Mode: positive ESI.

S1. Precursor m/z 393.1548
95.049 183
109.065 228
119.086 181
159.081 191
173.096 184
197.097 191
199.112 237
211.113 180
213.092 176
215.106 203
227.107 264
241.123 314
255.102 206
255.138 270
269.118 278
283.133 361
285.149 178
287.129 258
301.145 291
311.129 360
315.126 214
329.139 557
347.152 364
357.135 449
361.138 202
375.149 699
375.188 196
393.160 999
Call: Neutral losses: 2 H2O to 357.135, CH2O2 + H2O to 329.139, C6H12O6 to 213.092. Fragments with one fitting formula: 119.086 C9H11+, 109.065 C7H9O+, 95.049 C6H7O+. No formula scored well. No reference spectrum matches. Retention 4.5 min.

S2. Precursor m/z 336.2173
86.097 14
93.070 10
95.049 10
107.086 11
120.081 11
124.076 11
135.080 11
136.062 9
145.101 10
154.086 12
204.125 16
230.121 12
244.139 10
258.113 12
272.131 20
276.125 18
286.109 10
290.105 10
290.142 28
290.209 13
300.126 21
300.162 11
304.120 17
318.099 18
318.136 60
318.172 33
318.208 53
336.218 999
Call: Tentative composition C19H30NO4+. A better scan would help confirm this. Retention 4.5 min.

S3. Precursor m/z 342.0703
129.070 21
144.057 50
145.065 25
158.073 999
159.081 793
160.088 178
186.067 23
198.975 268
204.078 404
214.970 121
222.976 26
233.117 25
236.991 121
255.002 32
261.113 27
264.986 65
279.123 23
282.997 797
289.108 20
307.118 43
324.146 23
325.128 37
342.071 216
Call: Tentative composition C15H21BrNO3+. Retention 4.5 min.
Peaks: 342.071 C15H21BrNO3+ (precursor); 282.997 C12H12BrO3+; 264.986 C12H10BrO2+; 236.991 C11H10BrO+; 214.970 C8H8BrO2+; 204.078 C12H12O3+•; 198.975 C8H8BrO+; 160.088 C11H12O+•; 159.081 C11H11O+; 158.073 C11H10O+•

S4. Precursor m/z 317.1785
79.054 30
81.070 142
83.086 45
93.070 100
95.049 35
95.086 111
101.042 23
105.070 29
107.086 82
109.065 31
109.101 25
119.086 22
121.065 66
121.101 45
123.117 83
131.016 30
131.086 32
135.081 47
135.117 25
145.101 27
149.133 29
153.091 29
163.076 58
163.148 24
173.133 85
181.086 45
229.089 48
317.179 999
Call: Tentative composition C16H29O4S+. Another ion of the same compound would help confirm this. Retention 4.5 min.
Peaks: 317.179 C16H29O4S+ (precursor); 229.089 C11H17O3S+; 181.086 C10H13O3+; 173.133 C13H17+; 163.148 C12H19+; 163.076 C10H11O2+; 153.091 C9H13O2+; 149.133 C11H17+; 145.101 C11H13+; 135.117 C10H15+; 135.081 C9H11O+; 131.086 C10H11+; 131.016 C5H7O2S+; 123.117 C9H15+; 121.101 C9H13+; 121.065 C8H9O+; 119.086 C9H11+; 109.101 C8H13+; 109.065 C7H9O+; 107.086 C8H11+; 105.070 C8H9+; 101.042 C5H9S+; 95.086 C7H11+; 95.049 C6H7O+; 93.070 C7H9+; 83.086 C6H11+; 81.070 C6H9+; 79.054 C6H7+

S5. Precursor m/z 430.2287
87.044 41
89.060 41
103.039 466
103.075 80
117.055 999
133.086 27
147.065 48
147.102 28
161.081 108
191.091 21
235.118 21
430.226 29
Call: Likely COC(=O)COCCOCCOCCOCCOCCOCCOCC(=O)O (C17H32O11, [M+NH4]+). Retention 4.4 min.
Structure candidates for C17H32O11 [M+NH4]+, most likely first: COC(=O)COCCOCCOCCOCCOCCOCCOCC(=O)O (0.74); something else (0.26)
Peaks: 430.226 C17H36NO11+ (precursor); 161.081 C7H13O4+; 147.065 C6H11O4+; 117.055 C5H9O3+; 103.075 C5H11O2+; 103.039 C4H7O3+; 89.060 C4H9O2+; 87.044 C4H7O2+

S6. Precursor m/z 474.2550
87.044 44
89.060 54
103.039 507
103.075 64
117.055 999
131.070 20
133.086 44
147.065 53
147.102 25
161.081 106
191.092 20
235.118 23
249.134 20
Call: Likely COC(=O)COCCOCCOCCOCCOCCOCCOCCOCC(=O)O (C19H36O12, [M+NH4]+). Retention 4.7 min.
Structure candidates for C19H36O12 [M+NH4]+, most likely first: COC(=O)COCCOCCOCCOCCOCCOCCOCCOCC(=O)O (0.72); something else (0.28)
Peaks: 161.081 C7H13O4+; 147.065 C6H11O4+; 133.086 C6H13O3+; 117.055 C5H9O3+; 103.075 C5H11O2+; 103.039 C4H7O3+; 89.060 C4H9O2+; 87.044 C4H7O2+

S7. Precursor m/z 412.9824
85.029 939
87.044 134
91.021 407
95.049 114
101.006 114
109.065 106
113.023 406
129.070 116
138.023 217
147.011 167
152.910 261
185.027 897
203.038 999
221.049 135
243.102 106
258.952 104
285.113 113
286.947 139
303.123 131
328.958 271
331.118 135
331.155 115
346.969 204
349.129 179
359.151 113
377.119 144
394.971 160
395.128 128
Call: Likely metal adduct ion. Retention 4.6 min.

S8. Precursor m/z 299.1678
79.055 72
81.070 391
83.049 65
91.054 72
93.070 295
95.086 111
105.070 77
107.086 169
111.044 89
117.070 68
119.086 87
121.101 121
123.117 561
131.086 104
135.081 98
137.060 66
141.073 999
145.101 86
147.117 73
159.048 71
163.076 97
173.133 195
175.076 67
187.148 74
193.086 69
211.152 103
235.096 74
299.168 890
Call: Tentative composition C16H27O3S+. A better scan would help confirm this. Retention 4.5 min.
Peaks: 299.168 C16H27O3S+ (precursor); 211.152 C13H23S+; 193.086 C11H13O3+; 187.148 C14H19+; 173.133 C13H17+; 163.076 C10H11O2+; 159.048 C7H11O2S+; 147.117 C11H15+; 145.101 C11H13+; 141.073 C8H13S+; 137.060 C8H9O2+; 135.081 C9H11O+; 131.086 C10H11+; 123.117 C9H15+; 121.101 C9H13+; 119.086 C9H11+; 117.070 C9H9+; 111.044 C6H7O2+; 107.086 C8H11+; 105.070 C8H9+; 95.086 C7H11+; 93.070 C7H9+; 91.054 C7H7+; 83.049 C5H7O+; 81.070 C6H9+; 79.055 C6H7+

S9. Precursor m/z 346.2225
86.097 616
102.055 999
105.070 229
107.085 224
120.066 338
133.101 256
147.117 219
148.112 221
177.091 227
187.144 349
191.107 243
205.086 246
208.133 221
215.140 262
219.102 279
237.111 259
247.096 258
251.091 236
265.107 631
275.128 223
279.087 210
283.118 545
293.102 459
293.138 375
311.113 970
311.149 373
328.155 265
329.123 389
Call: Composition C17H32NO6+; not identified further. A better scan would help confirm this. Retention 4.4 min.

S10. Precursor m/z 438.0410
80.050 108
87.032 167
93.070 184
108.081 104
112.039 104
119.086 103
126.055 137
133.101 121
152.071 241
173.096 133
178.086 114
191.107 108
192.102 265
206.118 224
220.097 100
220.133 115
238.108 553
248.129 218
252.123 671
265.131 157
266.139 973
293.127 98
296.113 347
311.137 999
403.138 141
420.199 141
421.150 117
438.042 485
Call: Fragments with one fitting formula: 152.071 C8H10NO2+, 133.101 C10H13+, 126.055 C6H8NO2+, 119.086 C9H11+, 112.039 C5H6NO2+, 108.081 C7H10N+, 93.070 C7H9+, 80.050 C5H6N+. No formula scored well. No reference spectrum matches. Retention 4.4 min.

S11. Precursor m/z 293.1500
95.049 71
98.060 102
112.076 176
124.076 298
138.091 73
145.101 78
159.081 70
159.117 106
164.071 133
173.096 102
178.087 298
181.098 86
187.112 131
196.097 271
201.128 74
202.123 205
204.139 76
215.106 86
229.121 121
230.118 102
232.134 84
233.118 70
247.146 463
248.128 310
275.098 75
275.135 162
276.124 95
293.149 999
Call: Ion C15H21N2O4+, likely [M+H]+ of C15H20N2O4; structure open. Retention 4.7 min.
Peaks: 293.149 C15H21N2O4+ (precursor); 276.124 C15H18NO4+; 248.128 C14H18NO3+; 232.134 C14H18NO2+; 230.118 C14H16NO2+; 215.106 C14H15O2+; 204.139 C13H18NO+; 202.123 C13H16NO+; 201.128 C14H17O+; 196.097 C10H14NO3+; 187.112 C13H15O+; 181.098 C9H13N2O2+; 178.087 C10H12NO2+; 173.096 C12H13O+; 164.071 C9H10NO2+; 159.117 C12H15+; 159.081 C11H11O+; 145.101 C11H13+; 138.091 C8H12NO+; 124.076 C7H10NO+; 112.076 C6H10NO+; 98.060 C5H8NO+; 95.049 C6H7O+

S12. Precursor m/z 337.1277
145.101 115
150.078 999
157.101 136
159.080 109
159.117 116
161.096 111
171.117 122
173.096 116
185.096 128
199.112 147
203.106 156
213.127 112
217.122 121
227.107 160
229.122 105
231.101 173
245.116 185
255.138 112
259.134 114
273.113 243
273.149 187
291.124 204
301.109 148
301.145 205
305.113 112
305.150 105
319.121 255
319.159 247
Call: Composition C17H21O7+; not identified further. A better scan would help confirm this. Retention 4.4 min.

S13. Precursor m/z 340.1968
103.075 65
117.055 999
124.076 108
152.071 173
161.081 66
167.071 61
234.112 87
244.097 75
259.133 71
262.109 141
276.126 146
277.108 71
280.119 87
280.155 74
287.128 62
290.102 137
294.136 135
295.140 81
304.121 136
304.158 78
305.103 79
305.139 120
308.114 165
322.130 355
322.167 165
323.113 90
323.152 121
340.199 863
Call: Fragments with one fitting formula: 161.081 C7H13O4+, 124.076 C7H10NO+, 117.055 C5H9O3+, 103.075 C5H11O2+. No formula scored well. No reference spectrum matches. Retention 4.4 min.

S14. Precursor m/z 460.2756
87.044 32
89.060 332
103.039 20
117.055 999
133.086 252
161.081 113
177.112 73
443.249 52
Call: Likely COC(=O)COCCOCCOCCOCCOCCOCCOCCOCCO (C19H38O11, [M+NH4]+). Class: Carboxylic acids and derivatives. Retention 4.6 min.
Structure candidates for C19H38O11 [M+NH4]+, most likely first: COC(=O)COCCOCCOCCOCCOCCOCCOCCOCCO (0.74); O=C(O)CCOCCOCCOCCOCCOCCOCCOCCOCCO (0.05); something else (0.21)
Peaks: 443.249 C19H39O11+; 177.112 C8H17O4+; 161.081 C7H13O4+; 133.086 C6H13O3+; 117.055 C5H9O3+; 89.060 C4H9O2+

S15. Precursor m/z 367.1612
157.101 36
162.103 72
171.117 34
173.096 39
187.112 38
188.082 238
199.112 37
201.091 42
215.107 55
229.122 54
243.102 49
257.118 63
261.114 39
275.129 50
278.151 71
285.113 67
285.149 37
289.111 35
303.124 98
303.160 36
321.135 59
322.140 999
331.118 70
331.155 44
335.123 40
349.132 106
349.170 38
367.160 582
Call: Tentative composition C16H23N4O6+. A better scan would help confirm this. Retention 4.3 min.
Peaks: 367.160 C16H23N4O6+ (precursor); 322.140 C15H20N3O5+; 278.151 C14H20N3O3+; 215.107 C14H15O2+; 201.091 C13H13O2+; 188.082 C10H10N3O+; 162.103 C9H12N3+

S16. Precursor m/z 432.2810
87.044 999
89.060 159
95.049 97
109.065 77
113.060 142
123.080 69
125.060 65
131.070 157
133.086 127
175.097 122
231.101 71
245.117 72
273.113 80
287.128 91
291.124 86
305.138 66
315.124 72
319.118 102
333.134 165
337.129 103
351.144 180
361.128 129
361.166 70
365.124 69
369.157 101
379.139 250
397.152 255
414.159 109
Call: Likely Nonaethylene glycol, OCCOCCOCCOCCOCCOCCOCCOCCOCCO or a close isomer (C18H38O10, [M+NH4]+). Retention 4.6 min.
Structure candidates for C18H38O10 [M+NH4]+, most likely first: Nonaethylene glycol, OCCOCCOCCOCCOCCOCCOCCOCCOCCO (0.27); something else (0.73)
Peaks: 231.101 C14H15O3+; 175.097 C8H15O4+; 133.086 C6H13O3+; 131.070 C6H11O3+; 125.060 C7H9O2+; 123.080 C8H11O+; 113.060 C6H9O2+; 109.065 C7H9O+; 95.049 C6H7O+; 89.060 C4H9O2+; 87.044 C4H7O2+

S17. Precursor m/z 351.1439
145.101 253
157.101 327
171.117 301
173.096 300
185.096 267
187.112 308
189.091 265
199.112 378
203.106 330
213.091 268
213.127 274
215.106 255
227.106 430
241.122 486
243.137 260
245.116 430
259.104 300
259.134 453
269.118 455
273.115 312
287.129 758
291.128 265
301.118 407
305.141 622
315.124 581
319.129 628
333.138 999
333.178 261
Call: Neutral losses: CH2O2 + H2O to 287.129, C6H10O5 to 189.091. Fragments with one fitting formula: 171.117 C13H15+, 157.101 C12H13+, 145.101 C11H13+. No formula scored well. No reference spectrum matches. Retention 4.3 min.

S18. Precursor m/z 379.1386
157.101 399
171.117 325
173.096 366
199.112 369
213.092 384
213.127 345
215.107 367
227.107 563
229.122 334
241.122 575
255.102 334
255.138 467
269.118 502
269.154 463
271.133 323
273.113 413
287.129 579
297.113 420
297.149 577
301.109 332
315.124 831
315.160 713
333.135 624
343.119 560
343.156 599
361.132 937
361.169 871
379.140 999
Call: Composition C19H23O8+; not identified further. Retention 4.7 min.
Peaks: 379.140 C19H23O8+ (precursor); 315.124 C18H19O5+; 297.113 C18H17O4+; 273.113 C16H17O4+; 271.133 C17H19O3+; 269.118 C17H17O3+; 255.138 C17H19O2+; 255.102 C16H15O3+; 241.122 C16H17O2+; 229.122 C15H17O2+; 227.107 C15H15O2+; 215.107 C14H15O2+; 213.127 C15H17O+; 213.092 C14H13O2+; 199.112 C14H15O+; 173.096 C12H13O+; 171.117 C13H15+; 157.101 C12H13+

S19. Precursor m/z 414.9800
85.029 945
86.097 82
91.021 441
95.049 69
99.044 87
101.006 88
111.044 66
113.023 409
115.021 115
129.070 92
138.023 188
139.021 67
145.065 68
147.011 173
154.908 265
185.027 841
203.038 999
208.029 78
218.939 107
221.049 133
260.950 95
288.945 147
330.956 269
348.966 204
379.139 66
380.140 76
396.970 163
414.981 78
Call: Neutral losses: H2O to 396.970. Fragments with one fitting formula: 129.070 C10H9+, 113.023 C5H5O3+, 111.044 C6H7O2+, 99.044 C5H7O2+, 95.049 C6H7O+, 86.097 C5H12N+, 85.029 C4H5O2+. No formula scored well. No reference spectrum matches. Retention 4.6 min.

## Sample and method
Source given for the study: environmental samples
MS platform: Q Exactive
Preparation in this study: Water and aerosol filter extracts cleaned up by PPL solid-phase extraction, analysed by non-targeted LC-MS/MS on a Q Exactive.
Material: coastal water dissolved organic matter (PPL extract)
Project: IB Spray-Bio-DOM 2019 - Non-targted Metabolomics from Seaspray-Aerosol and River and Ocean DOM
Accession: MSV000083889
